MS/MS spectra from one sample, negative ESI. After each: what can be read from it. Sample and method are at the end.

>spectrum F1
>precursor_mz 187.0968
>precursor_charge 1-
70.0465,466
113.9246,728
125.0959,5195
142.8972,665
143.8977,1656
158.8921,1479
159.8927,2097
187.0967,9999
Reads as inorganic or metal-containing ion. A better scan would help confirm this. (p = 0.78). Eluted at 574 s. Energy setting: 21.5.

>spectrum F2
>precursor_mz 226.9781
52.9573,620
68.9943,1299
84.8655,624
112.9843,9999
Reads as inorganic or metal-containing ion. (p = 0.65). Eluted at 574 s. Energy setting: 21.5.

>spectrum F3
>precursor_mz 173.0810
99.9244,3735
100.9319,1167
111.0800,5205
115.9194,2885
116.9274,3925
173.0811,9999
Reads as inorganic or metal-containing ion. (p = 0.80). Eluted at 574 s. Energy setting: 21.5.

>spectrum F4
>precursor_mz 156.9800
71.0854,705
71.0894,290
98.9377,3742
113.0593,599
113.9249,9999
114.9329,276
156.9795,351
Reads as inorganic or metal-containing ion. (p = 0.80). Eluted at 574 s. Energy setting: 21.5.

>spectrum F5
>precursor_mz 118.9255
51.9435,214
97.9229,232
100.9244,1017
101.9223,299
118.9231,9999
Reads as inorganic or metal-containing ion. (p = 0.65) The spectrum may be mixed. Eluted at 574 s. Energy setting: 21.5.

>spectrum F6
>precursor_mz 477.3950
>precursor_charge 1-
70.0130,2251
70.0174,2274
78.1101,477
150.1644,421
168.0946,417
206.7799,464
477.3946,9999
Ion formula probably C30H53O4-. A better scan would help confirm this. Eluted at 574 s. Energy setting: 21.5.

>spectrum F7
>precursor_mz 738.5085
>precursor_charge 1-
82.0589,437
152.9946,593
279.2329,9999 (C18H31O2-)
458.2672,419 (C23H41NO6P-)
738.5082,8070 (C41H73NO8P- (precursor))
Ion C41H73NO8P-, likely [M-H]- of C41H74NO8P; structure open. Likely class: Glycerophospholipids. (p = 1.00). Eluted at 575 s. Energy setting: 21.5.
Candidates for C41H74NO8P [M-H]-, with the chance of each: LNAPE 18:2/N-18:2, CCCCCC=CCC=CCCCCCCCC(=O)NCCOP(=O)(O)OCC(O)COC(=O)CCCCCCCC=CCC=CCCCCC: 30%; other: 70%

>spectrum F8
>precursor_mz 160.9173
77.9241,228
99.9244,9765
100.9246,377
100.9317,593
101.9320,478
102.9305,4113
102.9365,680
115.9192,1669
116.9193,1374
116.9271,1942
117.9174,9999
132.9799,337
Reads as inorganic or metal-containing ion. (p = 0.80) The spectrum may be mixed. Eluted at 575 s. Energy setting: 21.5.

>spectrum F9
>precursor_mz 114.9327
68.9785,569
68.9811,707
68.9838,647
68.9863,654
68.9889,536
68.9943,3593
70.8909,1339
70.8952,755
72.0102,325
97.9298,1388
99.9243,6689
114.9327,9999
Reads as inorganic or metal-containing ion. A better scan would help confirm this. (p = 0.78). Eluted at 575 s. Energy setting: 21.5.

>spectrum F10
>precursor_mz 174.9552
101.9317,308
116.9189,383
118.9653,460 (C2ClN2O2-)
141.8583,417
146.9600,9999 (C3ClN2O3-)
174.9552,2563 (C4ClN2O4- (precursor))
Ion formula probably C4ClN2O4-. (p = 0.60). Eluted at 577 s. Energy setting: 21.5.
Candidates for C4HClN2O4 [M-H]-, with the chance of each: 1-chloro-1,3-diazinane-2,4,5,6-tetrone, O=C1NC(=O)N(Cl)C(=O)C1=O: 28%; other: 72%

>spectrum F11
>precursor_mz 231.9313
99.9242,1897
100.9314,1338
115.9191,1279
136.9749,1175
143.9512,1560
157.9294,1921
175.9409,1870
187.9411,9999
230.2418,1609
Reads as inorganic or metal-containing ion. (p = 0.80). Eluted at 577 s. Energy setting: 21.5.

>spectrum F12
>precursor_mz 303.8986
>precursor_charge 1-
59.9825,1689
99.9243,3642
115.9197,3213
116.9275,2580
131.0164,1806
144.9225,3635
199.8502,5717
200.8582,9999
Reads as inorganic or metal-containing ion. (p = 0.80). Eluted at 578 s. Energy setting: 21.5.

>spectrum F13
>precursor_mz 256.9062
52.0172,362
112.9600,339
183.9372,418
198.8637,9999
Reads as inorganic or metal-containing ion. (p = 0.65). Eluted at 579 s. Energy setting: 21.5.

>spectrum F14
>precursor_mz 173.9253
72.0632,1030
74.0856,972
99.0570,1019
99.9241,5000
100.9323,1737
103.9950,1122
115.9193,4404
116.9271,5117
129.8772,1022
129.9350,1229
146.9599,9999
Reads as inorganic or metal-containing ion. (p = 0.80). Eluted at 579 s. Energy setting: 21.5.

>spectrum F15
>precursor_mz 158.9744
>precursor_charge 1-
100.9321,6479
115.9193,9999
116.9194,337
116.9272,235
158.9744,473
Reads as inorganic or metal-containing ion. (p = 0.80). Eluted at 580 s. Energy setting: 21.5.

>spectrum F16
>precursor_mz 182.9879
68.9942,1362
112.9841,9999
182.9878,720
Reads as inorganic or metal-containing ion. A better scan would help confirm this. (p = 0.78). Eluted at 580 s. Energy setting: 21.5.

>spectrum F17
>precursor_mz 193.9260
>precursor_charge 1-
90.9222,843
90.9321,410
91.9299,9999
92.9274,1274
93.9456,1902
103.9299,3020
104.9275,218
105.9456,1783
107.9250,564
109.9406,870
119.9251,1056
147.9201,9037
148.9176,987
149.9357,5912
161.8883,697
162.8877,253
Reads as inorganic or metal-containing ion. (p = 0.80). Eluted at 581 s. Energy setting: 21.5.

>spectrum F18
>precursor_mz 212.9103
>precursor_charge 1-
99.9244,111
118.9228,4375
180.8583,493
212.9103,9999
Reads as inorganic or metal-containing ion. (p = 0.80). Eluted at 581 s. Energy setting: 21.5.

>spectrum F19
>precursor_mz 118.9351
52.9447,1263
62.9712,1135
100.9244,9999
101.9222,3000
Reads as inorganic or metal-containing ion. (p = 0.80) The spectrum may be mixed. Eluted at 582 s. Energy setting: 21.5.

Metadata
Species: Solanum lycopersicum
MS platform: Thermo Q Exactive Plus Orbitrap
Study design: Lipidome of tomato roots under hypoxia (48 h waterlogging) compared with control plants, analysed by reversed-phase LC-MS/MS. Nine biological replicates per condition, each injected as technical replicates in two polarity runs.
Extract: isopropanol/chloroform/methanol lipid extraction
Method: C30 reversed phase, negative mode
Strain: Moneymaker
Treatment: hypoxia (48 h waterlogging)
Material: roots
Study: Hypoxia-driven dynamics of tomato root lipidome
